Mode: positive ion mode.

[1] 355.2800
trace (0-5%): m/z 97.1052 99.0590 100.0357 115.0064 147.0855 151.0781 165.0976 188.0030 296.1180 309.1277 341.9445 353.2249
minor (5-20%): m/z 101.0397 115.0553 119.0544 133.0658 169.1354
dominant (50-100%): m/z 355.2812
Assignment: Ion formula probably C19H40NaO4+. Another ion of the same compound would help confirm this. RT = 561 s

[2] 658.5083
minor (5-20%): m/z 112.0770 131.0737 134.0760 134.0932 203.0161 219.1244 [C13H17NO2+•] 229.1526 239.1522 265.1639 [C12H25O6+] 327.1942 [C21H27O3+] 344.1723 415.2602 460.2814 658.5151 [C33H72NO11+ (precursor)]
major (20-50%): m/z 221.1369 [C10H21O5+] 459.2778 [C20H43O11+]
dominant (50-100%): m/z 133.0871 177.1118 [C8H17O4+]
Assignment: Ion formula probably C33H72NO11+. A better scan would help confirm this. (p = 0.73). RT = 566 s

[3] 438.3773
trace (0-5%): m/z 151.1000 196.1046 201.0835 231.0558
minor (5-20%): m/z 165.0064 168.1098 174.1814 174.9757 176.0637 199.1139 236.9954 240.1520 312.1310 436.2675
major (20-50%): m/z 177.1123 195.1227 [C8H19O5+]
dominant (50-100%): m/z 133.0875 239.1488 [C10H23O6+]
Assignment: Ion formula C23H52NO6+; adduct and structure open. Class: Organooxygen compounds. A better scan would help confirm this. (p = 0.97). RT = 571 s

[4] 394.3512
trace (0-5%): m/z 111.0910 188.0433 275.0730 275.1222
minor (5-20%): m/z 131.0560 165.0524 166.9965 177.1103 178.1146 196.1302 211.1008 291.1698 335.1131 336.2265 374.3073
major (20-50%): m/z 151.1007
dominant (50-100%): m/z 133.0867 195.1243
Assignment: Ion formula probably C21H48NO5+. A better scan would help confirm this. RT = 572 s

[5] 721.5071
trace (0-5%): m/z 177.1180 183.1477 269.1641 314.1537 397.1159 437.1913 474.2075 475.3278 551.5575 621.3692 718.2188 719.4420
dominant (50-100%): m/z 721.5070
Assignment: Ion formula probably C36H74NaO12+. Another ion of the same compound would help confirm this. RT = 585 s

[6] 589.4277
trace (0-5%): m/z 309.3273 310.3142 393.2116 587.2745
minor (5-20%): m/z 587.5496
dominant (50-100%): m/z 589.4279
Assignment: Ion formula probably C30H62NaO9+. Another ion of the same compound would help confirm this. RT = 586 s

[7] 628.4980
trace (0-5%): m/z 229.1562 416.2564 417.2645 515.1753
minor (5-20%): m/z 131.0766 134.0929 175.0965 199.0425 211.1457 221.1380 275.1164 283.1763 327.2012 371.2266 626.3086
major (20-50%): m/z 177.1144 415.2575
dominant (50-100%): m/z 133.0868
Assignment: Ion formula probably C32H70NO10+. A better scan would help confirm this. RT = 587 s

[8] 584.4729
trace (0-5%): m/z 173.0964 178.1127 372.1884 428.1703 558.0188
minor (5-20%): m/z 134.0936 175.0979 195.1217 [C8H19O5+] 221.1342 239.1509 265.1522 283.1782 327.1976 372.2239 [C15H34NO9+] 373.2290
major (20-50%): m/z 177.1112 [C8H17O4+] 371.2284 [C16H35O9+]
dominant (50-100%): m/z 133.0875
Assignment: Ion formula probably C30H66NO9+. Class: Organooxygen compounds. (p = 0.66). RT = 589 s

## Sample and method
Species: Staphylococcus aureus
MS platform: maXis
Study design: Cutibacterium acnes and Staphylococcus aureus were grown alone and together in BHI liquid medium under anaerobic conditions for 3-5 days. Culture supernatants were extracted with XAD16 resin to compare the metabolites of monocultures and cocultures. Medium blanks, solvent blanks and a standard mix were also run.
Sample metadata: strain: JE2; material: culture supernatant XAD16 extract; method: C18 reversed phase, ESI positive, maXis Q-TOF; treatment: monoculture; medium: BHI liquid medium; setting: anaerobic culture
Dataset: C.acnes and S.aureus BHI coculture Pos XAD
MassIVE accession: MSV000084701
